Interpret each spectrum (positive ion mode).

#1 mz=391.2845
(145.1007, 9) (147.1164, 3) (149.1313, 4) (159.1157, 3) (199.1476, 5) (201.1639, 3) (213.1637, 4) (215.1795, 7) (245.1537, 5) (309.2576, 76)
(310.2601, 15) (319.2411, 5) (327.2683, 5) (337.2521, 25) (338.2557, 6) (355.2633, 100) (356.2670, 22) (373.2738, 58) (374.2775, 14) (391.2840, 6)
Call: Ion formula C24H39O4+; adduct and structure open. A better scan would help confirm this. It comes off at 3.9 min.

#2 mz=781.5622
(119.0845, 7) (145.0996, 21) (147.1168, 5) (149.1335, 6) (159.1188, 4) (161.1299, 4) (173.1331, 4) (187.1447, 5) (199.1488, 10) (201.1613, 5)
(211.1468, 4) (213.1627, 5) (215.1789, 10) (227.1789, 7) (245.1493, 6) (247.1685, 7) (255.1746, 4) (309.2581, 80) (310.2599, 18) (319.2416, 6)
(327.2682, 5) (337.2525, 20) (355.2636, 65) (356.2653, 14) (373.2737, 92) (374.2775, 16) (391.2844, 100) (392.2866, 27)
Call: Ion formula C48H77O8+; adduct and structure open. A better scan would help confirm this. It comes off at 3.9 min.

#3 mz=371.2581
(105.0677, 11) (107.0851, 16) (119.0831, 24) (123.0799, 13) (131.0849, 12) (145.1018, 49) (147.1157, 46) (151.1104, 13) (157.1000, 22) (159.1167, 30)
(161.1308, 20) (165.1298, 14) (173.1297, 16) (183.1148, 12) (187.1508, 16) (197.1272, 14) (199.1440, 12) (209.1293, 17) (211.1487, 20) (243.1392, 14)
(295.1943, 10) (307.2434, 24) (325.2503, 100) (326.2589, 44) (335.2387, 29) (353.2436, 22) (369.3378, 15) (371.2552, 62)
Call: Ion formula C24H35O3+; adduct and structure open. A better scan would help confirm this. Confidence 0.96. It comes off at 4.0 min.
Fragment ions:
  m/z 371.2552 C24H35O3+ (precursor)
  m/z 353.2436 C24H33O2+ (H2O lost)
  m/z 326.2589 C23H34O+•
  m/z 325.2503 C23H33O+ (CH2O2 lost)
  m/z 183.1148 C14H15+ (C10H20O3 lost)
  m/z 161.1308 C12H17+
  m/z 159.1167 C12H15+
  m/z 157.1000 C12H13+
  m/z 151.1104 C10H15O+
  m/z 147.1157 C11H15+
  m/z 131.0849 C10H11+
  m/z 123.0799 C8H11O+
  m/z 107.0851 C8H11+

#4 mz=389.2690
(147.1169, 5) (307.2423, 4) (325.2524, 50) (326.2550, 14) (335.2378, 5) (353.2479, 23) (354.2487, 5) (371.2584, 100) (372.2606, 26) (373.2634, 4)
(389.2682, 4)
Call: Ion formula C24H37O4+; adduct and structure open. A better scan would help confirm this. It comes off at 4.0 min.

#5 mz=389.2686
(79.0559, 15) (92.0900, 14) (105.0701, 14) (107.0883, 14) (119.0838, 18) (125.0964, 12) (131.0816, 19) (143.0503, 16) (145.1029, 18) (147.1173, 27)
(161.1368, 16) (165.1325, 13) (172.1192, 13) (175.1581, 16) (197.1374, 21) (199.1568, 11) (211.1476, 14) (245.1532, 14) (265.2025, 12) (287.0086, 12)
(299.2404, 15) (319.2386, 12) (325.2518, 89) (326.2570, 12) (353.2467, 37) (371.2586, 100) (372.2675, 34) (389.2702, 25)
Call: Best ion formula, uncertain: C24H37O4+. It comes off at 4.0 min.

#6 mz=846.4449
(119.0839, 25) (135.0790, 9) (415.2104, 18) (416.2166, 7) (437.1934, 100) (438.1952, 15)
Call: Tentatively Dimethyldibenzylidene sorbitol, Cc1ccc(C2OC3COC(c4ccc(C)c(C)c4)OC3C(C(O)CO)O2)cc1C or a related isomer (C24H30O6, [2M+NH4]+). Another ion of the same compound would help confirm this. Confidence 0.52. It comes off at 4.0 min.
Fragment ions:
  m/z 437.1934 C26H29O6+
  m/z 415.2104 C24H31O6+
  m/z 135.0790 C9H11O+
  m/z 119.0839 C9H11+

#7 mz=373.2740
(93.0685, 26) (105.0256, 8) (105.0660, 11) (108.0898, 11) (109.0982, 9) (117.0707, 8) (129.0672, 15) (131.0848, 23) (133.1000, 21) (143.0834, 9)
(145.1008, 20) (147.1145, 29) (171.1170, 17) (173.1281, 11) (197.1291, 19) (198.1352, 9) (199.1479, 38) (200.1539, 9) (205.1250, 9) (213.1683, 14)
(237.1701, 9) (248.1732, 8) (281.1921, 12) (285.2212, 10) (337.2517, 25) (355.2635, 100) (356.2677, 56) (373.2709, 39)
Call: Ion formula C24H37O3+; adduct and structure open. It comes off at 4.0 min.

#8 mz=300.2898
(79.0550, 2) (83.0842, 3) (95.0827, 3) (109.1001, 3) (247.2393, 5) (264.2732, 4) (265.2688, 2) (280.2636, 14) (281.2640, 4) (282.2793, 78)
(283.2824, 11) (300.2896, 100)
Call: Ion formula C18H38NO2+; adduct and structure open. A better scan would help confirm this. It comes off at 4.2 min.

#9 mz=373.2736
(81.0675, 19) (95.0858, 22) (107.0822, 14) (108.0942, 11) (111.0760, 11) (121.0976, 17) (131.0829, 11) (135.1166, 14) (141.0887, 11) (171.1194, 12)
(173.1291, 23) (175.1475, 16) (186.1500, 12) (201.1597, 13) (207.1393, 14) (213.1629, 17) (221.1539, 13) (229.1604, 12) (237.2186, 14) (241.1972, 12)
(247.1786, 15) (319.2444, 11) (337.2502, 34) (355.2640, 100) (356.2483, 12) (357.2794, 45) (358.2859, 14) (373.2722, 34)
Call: Ion formula C24H37O3+; adduct and structure open. It comes off at 4.3 min.

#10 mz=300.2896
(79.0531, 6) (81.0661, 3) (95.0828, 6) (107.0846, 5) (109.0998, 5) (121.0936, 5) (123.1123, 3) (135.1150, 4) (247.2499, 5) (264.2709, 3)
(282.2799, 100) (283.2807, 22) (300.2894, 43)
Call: Ion formula C18H38NO2+; adduct and structure open. It comes off at 4.3 min.

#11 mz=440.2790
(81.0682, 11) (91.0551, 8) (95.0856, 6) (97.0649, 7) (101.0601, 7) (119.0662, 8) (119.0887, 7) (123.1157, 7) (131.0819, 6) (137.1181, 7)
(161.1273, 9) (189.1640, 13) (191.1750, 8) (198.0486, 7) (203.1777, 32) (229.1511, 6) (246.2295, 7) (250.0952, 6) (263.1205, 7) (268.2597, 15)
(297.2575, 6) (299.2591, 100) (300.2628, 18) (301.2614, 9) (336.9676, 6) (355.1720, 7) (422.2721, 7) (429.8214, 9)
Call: Best ion formula, uncertain: C27H38NO4+. Confidence 0.52. It comes off at 4.3 min.
Fragment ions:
  m/z 299.2591 C21H33N+•
  m/z 203.1777 C15H23+
  m/z 123.1157 C9H15+
  m/z 97.0649 C6H9O+
  m/z 95.0856 C7H11+

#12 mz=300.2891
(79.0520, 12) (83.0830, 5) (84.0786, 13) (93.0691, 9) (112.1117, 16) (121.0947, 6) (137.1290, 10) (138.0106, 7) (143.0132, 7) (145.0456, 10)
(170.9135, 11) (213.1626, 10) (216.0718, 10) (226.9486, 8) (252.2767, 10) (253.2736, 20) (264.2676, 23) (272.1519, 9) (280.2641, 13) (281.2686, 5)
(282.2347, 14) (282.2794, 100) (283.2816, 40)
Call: Ion C18H38NO2+, likely [M+H]+ of C18H37NO2; structure open. It comes off at 4.4 min.

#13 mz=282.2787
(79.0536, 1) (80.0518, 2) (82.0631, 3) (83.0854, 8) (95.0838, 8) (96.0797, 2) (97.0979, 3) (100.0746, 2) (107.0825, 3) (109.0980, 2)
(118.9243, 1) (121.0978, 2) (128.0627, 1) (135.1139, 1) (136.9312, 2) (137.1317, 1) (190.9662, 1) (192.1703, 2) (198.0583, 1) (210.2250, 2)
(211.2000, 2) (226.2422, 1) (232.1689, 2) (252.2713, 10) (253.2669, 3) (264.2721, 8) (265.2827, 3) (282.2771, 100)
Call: Ion formula C18H36NO+; adduct and structure open. It comes off at 4.4 min.

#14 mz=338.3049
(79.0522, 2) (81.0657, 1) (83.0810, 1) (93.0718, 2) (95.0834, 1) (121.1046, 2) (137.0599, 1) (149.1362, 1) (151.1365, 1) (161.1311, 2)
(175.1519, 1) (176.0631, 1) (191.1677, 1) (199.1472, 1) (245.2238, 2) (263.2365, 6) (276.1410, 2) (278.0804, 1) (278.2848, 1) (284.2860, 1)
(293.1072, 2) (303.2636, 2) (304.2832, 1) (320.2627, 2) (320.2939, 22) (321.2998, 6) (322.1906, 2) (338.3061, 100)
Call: Precursor loses H2O to 320.2939. Ranked ion formulas (unconfirmed): C21H40NO2+, score 0.91. Top candidate: [M+H]+ of C21H39NO2. Assuming C21H40NO2+: peaks explained: 320.2939 C21H38NO+, 263.2365 C18H31O+, 245.2238 C18H29+, 161.1311 C12H17+. It comes off at 4.6 min.

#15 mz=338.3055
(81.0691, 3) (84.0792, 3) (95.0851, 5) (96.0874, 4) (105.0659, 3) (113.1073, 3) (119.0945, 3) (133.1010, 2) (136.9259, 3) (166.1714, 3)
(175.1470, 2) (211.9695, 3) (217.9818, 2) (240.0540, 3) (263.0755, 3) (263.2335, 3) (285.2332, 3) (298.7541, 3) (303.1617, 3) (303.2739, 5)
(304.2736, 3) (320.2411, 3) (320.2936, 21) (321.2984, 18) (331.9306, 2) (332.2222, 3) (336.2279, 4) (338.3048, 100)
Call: Ion formula C21H40NO2+; adduct and structure open. It comes off at 4.7 min.

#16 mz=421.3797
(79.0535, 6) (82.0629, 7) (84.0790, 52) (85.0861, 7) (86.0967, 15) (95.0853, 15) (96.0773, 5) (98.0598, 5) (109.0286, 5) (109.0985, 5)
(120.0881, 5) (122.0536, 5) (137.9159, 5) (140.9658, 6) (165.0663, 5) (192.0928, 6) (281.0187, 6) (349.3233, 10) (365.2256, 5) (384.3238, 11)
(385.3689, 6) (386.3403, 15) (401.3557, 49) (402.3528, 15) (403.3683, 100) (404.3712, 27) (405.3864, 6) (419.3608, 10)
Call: Precursor loses H2O to 403.3683, H2O + NH3 to 386.3403. Low-mass fragments fit 98.0598 C5H8NO+, 95.0853 C7H11+, 86.0967 C5H12N+, 79.0535 C6H7+. Commonly read as 86.0967 (leucine or isoleucine immonium), though other structures fit. It comes off at 4.7 min.

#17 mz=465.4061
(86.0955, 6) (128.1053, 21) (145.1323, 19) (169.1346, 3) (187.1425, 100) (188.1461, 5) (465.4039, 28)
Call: Low-mass fragments fit 86.0955 C5H12N+. Ranked ion formulas (unconfirmed): C28H53N2O3+, score 0.42. It comes off at 4.7 min.

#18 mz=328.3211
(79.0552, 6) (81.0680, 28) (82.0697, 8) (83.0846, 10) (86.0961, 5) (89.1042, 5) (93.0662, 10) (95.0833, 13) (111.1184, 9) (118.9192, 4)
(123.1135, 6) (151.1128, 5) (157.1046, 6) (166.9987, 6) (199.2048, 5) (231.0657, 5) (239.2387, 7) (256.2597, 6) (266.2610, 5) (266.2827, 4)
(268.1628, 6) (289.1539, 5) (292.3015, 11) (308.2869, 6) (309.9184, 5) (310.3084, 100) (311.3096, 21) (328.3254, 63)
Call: Precursor loses H2O to 310.3084. Ranked ion formulas (unconfirmed): C20H42NO2+, score 0.66. Top candidate: [M+H]+ of C20H41NO2. Assuming C20H42NO2+: fragment formulas: 310.3084 C20H40NO+, 266.2827 C18H36N+, 199.2048 C13H27O+, 86.0961 C5H12N+, 83.0846 C6H11+. It comes off at 4.8 min.

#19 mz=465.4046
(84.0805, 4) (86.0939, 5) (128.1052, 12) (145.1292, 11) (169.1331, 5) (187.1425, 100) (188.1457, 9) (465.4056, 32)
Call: Ranked ion formulas (unconfirmed): C28H53N2O3+, score 0.49. It comes off at 4.8 min.

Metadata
Organism: Homo sapiens
Mass spectrometer: maXis
Sample metadata: clinical group: liver cirrhosis; method: reverse phase C18, ESI positive, maXis II; extract: methanol-water (1:1); material: feces
Study: twin study
